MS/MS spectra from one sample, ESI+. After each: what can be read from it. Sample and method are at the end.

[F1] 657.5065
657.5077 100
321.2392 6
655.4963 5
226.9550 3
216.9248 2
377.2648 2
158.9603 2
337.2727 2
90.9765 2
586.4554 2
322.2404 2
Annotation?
Tentative composition C39H70NaO6+. Observed at 10.9 min.

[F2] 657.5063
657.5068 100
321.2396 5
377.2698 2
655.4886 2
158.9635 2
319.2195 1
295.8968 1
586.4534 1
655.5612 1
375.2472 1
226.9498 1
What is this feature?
Composition C39H70NaO6+; not identified further. This scan alone may not settle the call. Observed at 10.9 min.

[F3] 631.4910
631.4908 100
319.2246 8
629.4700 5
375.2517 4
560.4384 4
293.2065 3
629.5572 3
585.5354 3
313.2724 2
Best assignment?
Tentative composition C37H68NaO6+. Observed at 11.0 min.

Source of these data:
Source given for the study: food metagenome
Instrument: maXis
Method: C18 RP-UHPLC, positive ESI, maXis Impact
Material: ground meat
Strain: Kroger brand
Extract: ethanol-water (19:1)
Project: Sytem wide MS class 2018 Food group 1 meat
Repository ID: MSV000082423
